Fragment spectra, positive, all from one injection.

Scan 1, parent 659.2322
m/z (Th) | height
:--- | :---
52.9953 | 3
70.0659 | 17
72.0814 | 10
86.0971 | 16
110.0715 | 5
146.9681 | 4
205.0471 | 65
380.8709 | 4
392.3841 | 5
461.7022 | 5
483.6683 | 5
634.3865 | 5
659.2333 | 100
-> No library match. No confident formula. Small ions: 110.0715 C5H8N3+, 86.0971 C5H12N+, 72.0814 C4H10N+, 70.0659 C4H8N+. It comes off at 489 s.

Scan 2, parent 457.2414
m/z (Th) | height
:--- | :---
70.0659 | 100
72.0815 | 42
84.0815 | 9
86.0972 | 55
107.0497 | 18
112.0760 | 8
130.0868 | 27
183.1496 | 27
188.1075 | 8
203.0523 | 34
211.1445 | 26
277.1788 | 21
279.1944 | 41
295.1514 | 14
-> Ion formula probably C19H33N6O7+. This spectrum alone may not be enough to confirm it. (p = 0.72). It comes off at 490 s.
Peaks: 295.1514 C11H23N2O7+ (C8H10N4 lost); 279.1944 C13H23N6O+ (C6H10O6 lost); 277.1788 C13H21N6O+ (C6H12O6 lost); 211.1445 C11H19N2O2+; 188.1075 C12H14NO+; 183.1496 C10H19N2O+; 130.0868 C6H12NO2+; 112.0760 C6H10NO+; 107.0497 C7H7O+; 86.0972 C5H12N+; 84.0815 C5H10N+; 72.0815 C4H10N+; 70.0659 C4H8N+

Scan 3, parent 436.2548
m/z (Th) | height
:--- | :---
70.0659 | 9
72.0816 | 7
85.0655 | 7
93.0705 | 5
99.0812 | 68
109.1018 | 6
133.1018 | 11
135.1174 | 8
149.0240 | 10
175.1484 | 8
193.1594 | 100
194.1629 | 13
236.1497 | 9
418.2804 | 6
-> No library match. Formula candidates: C20H38NO9+ (score 0.61, explains 75%). If C20H38NO9+: fragments: 236.1497 C10H22NO5+, 193.1594 C13H21O+, 175.1484 C13H19+, 149.0240 C8H5O3+, 135.1174 C10H15+, 133.1018 C10H13+, 109.1018 C8H13+, 99.0812 C6H11O+, 93.0705 C7H9+, 85.0655 C5H9O+. It comes off at 492 s.

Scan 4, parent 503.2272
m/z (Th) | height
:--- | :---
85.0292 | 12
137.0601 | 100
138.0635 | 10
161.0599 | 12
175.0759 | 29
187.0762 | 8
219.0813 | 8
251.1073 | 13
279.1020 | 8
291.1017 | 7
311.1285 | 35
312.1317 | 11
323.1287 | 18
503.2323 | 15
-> Likely formula C23H36N4O6 ([M+K]+, ion C23H36KN4O6+). This ion alone may not settle the call. (p = 0.80). It comes off at 492 s.
Peaks: 503.2323 precursor; 311.1285 C15H20KN4O+ (C8H16O5 lost); 291.1017 C14H20KO4+; 279.1020 C14H16KN4+; 251.1073 C17H15O2+; 219.0813 C16H11O+; 187.0762 C12H11O2+; 175.0759 C11H11O2+; 161.0599 C10H9O2+; 137.0601 C8H9O2+; 85.0292 C4H5O2+

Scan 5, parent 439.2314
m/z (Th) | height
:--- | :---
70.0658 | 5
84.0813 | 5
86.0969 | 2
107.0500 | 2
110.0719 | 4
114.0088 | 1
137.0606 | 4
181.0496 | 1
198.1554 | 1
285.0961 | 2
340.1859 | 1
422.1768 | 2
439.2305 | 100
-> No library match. No confident formula. Small ions: 137.0606 C8H9O2+, 110.0719 C5H8N3+, 107.0500 C7H7O+, 86.0969 C5H12N+, 84.0813 C5H10N+, 70.0658 C4H8N+. It comes off at 493 s.

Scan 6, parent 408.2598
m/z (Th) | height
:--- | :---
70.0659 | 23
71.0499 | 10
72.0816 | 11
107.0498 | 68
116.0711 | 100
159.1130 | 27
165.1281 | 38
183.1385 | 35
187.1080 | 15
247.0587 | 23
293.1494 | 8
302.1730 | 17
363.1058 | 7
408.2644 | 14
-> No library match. Formula candidates: C19H38NO8+ (score 0.63, explains 60%). If C19H38NO8+: fragments: 183.1385 C11H19O2+, 165.1281 C11H17O+, 107.0498 C7H7O+, 71.0499 C4H7O+. It comes off at 495 s.

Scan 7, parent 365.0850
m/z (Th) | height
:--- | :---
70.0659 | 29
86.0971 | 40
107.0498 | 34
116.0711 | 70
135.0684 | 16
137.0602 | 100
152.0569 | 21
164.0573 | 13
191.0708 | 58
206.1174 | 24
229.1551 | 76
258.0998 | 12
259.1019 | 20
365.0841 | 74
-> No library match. No confident formula. Small ions: 164.0573 C6H6N5O+, 116.0711 C5H10NO2+, 107.0498 C7H7O+, 86.0971 C5H12N+, 70.0659 C4H8N+. It comes off at 495 s.

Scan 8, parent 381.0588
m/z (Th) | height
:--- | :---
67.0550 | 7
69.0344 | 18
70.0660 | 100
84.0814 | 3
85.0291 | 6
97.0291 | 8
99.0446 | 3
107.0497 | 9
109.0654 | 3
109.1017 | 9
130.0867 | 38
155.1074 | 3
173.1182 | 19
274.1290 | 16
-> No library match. No confident formula. Small ions: 173.1182 C9H17O3+, 130.0867 C6H12NO2+, 109.1017 C8H13+, 107.0497 C7H7O+, 97.0291 C5H5O2+, 85.0291 C4H5O2+, 70.0660 C4H8N+, 69.0344 C4H5O+, 67.0550 C5H7+. It comes off at 496 s.

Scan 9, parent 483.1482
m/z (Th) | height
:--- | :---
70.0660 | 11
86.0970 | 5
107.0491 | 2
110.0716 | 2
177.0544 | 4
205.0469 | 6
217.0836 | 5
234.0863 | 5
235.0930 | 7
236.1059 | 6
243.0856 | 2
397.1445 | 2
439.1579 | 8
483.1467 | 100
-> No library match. No confident formula. Small ions: 110.0716 C5H8N3+, 86.0970 C5H12N+, 70.0660 C4H8N+. It comes off at 497 s.

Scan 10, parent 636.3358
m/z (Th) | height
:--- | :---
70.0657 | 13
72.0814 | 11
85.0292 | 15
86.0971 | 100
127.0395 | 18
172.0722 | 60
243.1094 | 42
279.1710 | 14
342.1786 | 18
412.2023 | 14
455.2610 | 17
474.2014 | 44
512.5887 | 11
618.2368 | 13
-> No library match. No confident formula. Small ions: 172.0722 C6H10N3O3+, 127.0395 C6H7O3+, 86.0971 C5H12N+, 85.0292 C4H5O2+, 72.0814 C4H10N+, 70.0657 C4H8N+. It comes off at 498 s.

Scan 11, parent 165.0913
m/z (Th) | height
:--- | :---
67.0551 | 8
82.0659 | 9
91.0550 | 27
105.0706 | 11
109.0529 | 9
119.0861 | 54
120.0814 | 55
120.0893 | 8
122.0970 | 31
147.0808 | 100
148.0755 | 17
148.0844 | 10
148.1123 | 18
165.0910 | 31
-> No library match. No confident formula. Mass differences fit H2O to 147.0808, CH2O2 to 119.0861, C2H4O2 to 105.0706. Small ions: 147.0808 C10H11O+, 120.0814 C8H10N+, 119.0861 C9H11+, 105.0706 C8H9+, 91.0550 C7H7+, 67.0551 C5H7+. It comes off at 500 s.

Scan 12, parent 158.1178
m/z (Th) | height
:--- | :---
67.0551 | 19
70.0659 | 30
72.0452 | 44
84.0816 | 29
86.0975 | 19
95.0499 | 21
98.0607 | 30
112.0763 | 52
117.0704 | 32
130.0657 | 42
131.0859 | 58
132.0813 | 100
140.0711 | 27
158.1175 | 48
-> Likely formula C8H15NO2 ([M+H]+, ion C8H16NO2+). (p = 0.83). It comes off at 501 s.
Peaks: 158.1175 precursor; 112.0763 C6H10NO+ (C2H6O lost); 98.0607 C5H8NO+ (C3H8O lost); 95.0499 C6H7O+ (C2H9NO lost); 86.0975 C5H12N+ (C3H4O2 lost); 84.0816 C5H10N+ (C3H6O2 lost); 72.0452 C3H6NO+ (C5H10O lost); 70.0659 C4H8N+ (C4H8O2 lost); 67.0551 C5H7+ (C3H9NO2 lost)

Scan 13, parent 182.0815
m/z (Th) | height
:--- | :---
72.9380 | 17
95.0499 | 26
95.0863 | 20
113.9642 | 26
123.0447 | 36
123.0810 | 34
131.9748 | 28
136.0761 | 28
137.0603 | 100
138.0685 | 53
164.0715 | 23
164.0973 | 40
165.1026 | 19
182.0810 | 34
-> Likely formula C9H11NO3 ([M+H]+, ion C9H12NO3+). (p = 0.78). It comes off at 501 s.
Peaks: 182.0810 precursor; 164.0715 C9H10NO2+ (H2O lost); 138.0685 C8H10O2+•; 137.0603 C8H9O2+ (CH3NO lost); 136.0761 C8H10NO+ (CH2O2 lost); 123.0810 C8H11O+ (CHNO2 lost); 123.0447 C7H7O2+ (C2H5NO lost); 95.0863 C7H11+ (C2HNO3 lost); 95.0499 C6H7O+ (C3H5NO2 lost)

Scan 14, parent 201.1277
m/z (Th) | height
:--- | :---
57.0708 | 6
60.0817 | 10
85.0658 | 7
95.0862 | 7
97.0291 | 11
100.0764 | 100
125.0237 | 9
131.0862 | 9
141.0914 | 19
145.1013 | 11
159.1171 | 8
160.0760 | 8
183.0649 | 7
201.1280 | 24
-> The ion is C14H17O+. This ion alone may not settle the call. Much of the strong signal is not assigned to this ion. It comes off at 502 s.

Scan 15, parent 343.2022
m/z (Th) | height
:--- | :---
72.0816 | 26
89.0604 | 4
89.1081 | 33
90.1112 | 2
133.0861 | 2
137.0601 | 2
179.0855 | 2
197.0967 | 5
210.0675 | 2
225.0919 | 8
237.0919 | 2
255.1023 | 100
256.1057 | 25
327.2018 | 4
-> Likely formula C20H26N2O3 ([M+H]+, ion C20H27N2O3+). (p = 0.72). It comes off at 503 s.
Peaks: 255.1023 C16H15O3+ (C4H12N2 lost); 225.0919 C15H13O2+ (C5H14N2O lost); 197.0967 C14H13O+ (C6H14N2O2 lost); 89.1081 C4H13N2+; 72.0816 C4H10N+

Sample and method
Sample origin: Cyrtopodium glutiniferum
MS platform: Q Exactive Plus
Preparation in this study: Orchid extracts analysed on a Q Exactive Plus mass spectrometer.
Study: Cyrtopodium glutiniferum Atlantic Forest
